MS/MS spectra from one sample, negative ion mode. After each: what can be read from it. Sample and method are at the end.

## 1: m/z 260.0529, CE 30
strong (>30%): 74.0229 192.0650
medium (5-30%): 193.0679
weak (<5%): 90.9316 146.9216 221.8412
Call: The ion is C11H11NNaO5-. Another ion of the same compound would help confirm this. Retention 9.0 min.

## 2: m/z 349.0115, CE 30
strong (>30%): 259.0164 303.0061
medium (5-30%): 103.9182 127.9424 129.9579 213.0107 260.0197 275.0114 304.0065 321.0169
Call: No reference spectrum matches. Candidate ion formulas, none certain: C14H9N2O7S- (55% of fragment height). Precursor loses CO to 321.0169, CH2O2 to 303.0061, C2H2O3 to 275.0114. Retention 8.2 min.

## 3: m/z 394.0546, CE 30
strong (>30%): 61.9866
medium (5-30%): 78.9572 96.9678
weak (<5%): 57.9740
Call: Reads as inorganic or metal-containing ion. Estimated probability 0.80. Retention 8.2 min.

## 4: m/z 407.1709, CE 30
strong (>30%): 203.0810 [C11H11N2O2-]
medium (5-30%): 78.9572 96.9678 116.0488 [C8H6N-] 127.0495 [C5H7N2O2-] 145.0603 [C5H9N2O3-] 204.0845 244.0609 275.1027 [C14H15N2O4- loss of C8H8N2] 390.1270
Call: Tentative composition C22H23N4O4-. Another ion of the same compound would help confirm this. Estimated probability 0.84. Retention 8.2 min.

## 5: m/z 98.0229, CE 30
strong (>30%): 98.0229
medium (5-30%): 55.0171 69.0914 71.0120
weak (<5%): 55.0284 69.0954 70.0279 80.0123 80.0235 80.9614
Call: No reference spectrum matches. No confident formula. Precursor loses H2O to 80.0123, HCN to 71.0120, CO to 70.0279, HNCO to 55.0171. Retention 8.2 min.

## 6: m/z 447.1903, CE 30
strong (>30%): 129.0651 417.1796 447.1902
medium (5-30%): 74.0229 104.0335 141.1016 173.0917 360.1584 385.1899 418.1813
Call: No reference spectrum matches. No confident formula. Precursor loses CH2O to 417.1796. Retention 8.4 min.

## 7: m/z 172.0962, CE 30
strong (>30%): 130.0855 [C6H12NO2- loss of C2H2O] 172.0961 [precursor]
medium (5-30%): 111.0797
weak (<5%): 128.8761 131.0893
Call: Ion C8H14NO3-, likely [M-H]- of C8H15NO3; structure open. Likely class: Carboxylic acids and derivatives. Estimated probability 0.88. Retention 9.0 min.
Ranked candidates for C8H15NO3 [M-H]-: N-acetyl-l-leucine, CC(=O)NC(CC(C)C)C(=O)O: 0.22; N-acetyl-d-norleucine, CCCCC(NC(C)=O)C(=O)O: 0.08; N-Acetyl-allo-isoleucine, CCC(C)C(NC(C)=O)C(=O)O: 0.05; none of these: 0.65

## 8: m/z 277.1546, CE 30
strong (>30%): 170.8869 277.1546 [precursor]
medium (5-30%): 91.0535 128.8762 129.1015 [C6H13N2O- loss of C9H8O2] 130.0855 [C6H12NO2- loss of C9H9NO] 141.1014 [C7H13N2O- loss of C8H8O2] 147.0435 [C9H7O2- loss of C6H14N2O] 164.0697 [C9H10NO2- loss of C6H11NO] 168.8900
Call: Ion C15H21N2O3-, likely [M-H]- of C15H22N2O3; structure open. Estimated probability 0.98. Retention 8.5 min.
Ranked candidates for C15H22N2O3 [M-H]-: H-Ile-Phe, CCC(C)C(N)C(=O)NC(Cc1ccccc1)C(=O)O: 0.09; H-Leu-Phe-OH, CC(C)CC(N)C(=O)NC(Cc1ccccc1)C(=O)O: 0.06; none of these: 0.85

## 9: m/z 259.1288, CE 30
strong (>30%): 128.0334 [C5H6NO3- loss of C6H13NO2] 130.0855 [C6H12NO2- loss of C5H7NO3]
medium (5-30%): 197.1280 [C10H17N2O2- loss of CH2O3] 223.1075 [C11H15N2O3- loss of 2 H2O] 241.1181 [C11H17N2O4- loss of H2O] 259.1290 [precursor]
weak (<5%): 129.0370 131.0889
Call: The ion is C11H19N2O5-. This scan alone may not settle the call. Estimated probability 0.98. Retention 8.2 min.

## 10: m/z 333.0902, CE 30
strong (>30%): 78.9571 245.1098 [C14H17N2S- loss of C2O4]
medium (5-30%): 74.0050 128.0332 146.0435 174.0372 [C10H8NS- loss of C6H9NO4] 211.1227 [C14H15N2- loss of C2H2O4S] 243.0957 246.1155 287.0321
Call: Tentative composition C16H17N2O4S-. Estimated probability 0.69. Retention 8.3 min.
Ranked candidates for C16H18N2O4S [M-H]-: benzylpenillic acid, CC1(C)SC2C(C(=O)O)N=C(Cc3ccccc3)N2C1C(=O)O: 0.39; Penicillin G, CC1(C)SC2C(NC(=O)Cc3ccccc3)C(=O)N2C1C(=O)O: 0.10; none of these: 0.51

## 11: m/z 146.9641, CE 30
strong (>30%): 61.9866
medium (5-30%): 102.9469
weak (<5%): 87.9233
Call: Reads as inorganic or metal-containing ion. This scan alone may not settle the call. Estimated probability 0.78. Retention 8.3 min.

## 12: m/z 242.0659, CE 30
strong (>30%): 180.0649 [C9H10NO3- loss of CH2O3] 224.0550 [C10H10NO5- loss of H2O] 242.0660 [precursor]
medium (5-30%): 99.0433 126.0905 156.0649 [C7H10NO3- loss of C3H2O3] 174.0214 198.0757 [C9H12NO4- loss of CO2] 199.1800 225.0586
Call: Ion C10H12NO6-, likely [M-H]- of C10H13NO6; structure open. Estimated probability 0.83. Retention 8.2 min.
Ranked candidates for C10H13NO6 [M-H]-: 2-(3-methyl-2,5-dioxopyrrolidin-1-yl)pentanedioic acid, CC1CC(=O)N(C(CCC(=O)O)C(=O)O)C1=O: 0.12; O=C(O)CCCC(C(=O)O)n1c(O)ccc1O (in silico): 0.11; 2-(2,4-dioxopyrrolidin-1-yl)hexanedioic acid, O=C(O)CCCC(C(=O)O)N1CC(=O)CC1=O: 0.10; none of these: 0.67

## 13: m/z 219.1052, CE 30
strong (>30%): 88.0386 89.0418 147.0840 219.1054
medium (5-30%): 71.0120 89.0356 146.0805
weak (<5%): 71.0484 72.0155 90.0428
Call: Tentative composition C9H16NO5-. The selected precursor is its M+1 isotope peak. Retention 8.2 min.

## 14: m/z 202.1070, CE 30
strong (>30%): 202.1069 [precursor]
medium (5-30%): 116.9268 130.0855 [C6H12NO2- loss of C3H4O2] 158.1169 [C8H16NO2- loss of CO2]
weak (<5%): 59.0119 112.0383 114.0904 140.1061 164.8344 175.0611
Call: Ion C9H16NO4-, likely [M-H]- of C9H17NO4; structure open. Likely class: Carboxylic acids and derivatives. Estimated probability 0.89. Retention 9.0 min.

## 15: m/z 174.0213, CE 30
strong (>30%): 130.0313 [C5H8NOS- loss of CO2] 174.0213 [precursor]
medium (5-30%): 72.9736 84.0436 96.0436 146.9594
weak (<5%): 71.0484 113.0590 131.0350
Call: Tentative composition C6H8NO3S-. Estimated probability 0.75. Retention 8.2 min.

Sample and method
Sample origin: Homo sapiens
Preparation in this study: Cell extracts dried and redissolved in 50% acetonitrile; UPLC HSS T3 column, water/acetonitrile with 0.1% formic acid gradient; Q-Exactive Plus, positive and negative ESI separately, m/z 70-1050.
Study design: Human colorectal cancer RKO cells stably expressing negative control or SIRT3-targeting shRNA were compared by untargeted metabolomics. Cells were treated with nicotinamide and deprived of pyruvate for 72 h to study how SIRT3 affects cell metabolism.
Run details: treatment: nicotinamide 10 mM for 6 h, then pyruvate deprivation; method: negative mode, HSS T3 reversed phase; time: 72 h pyruvate deprivation; material: colorectal cancer cells; strain: RKO; genotype: wild type (negative control shRNA)
Dataset: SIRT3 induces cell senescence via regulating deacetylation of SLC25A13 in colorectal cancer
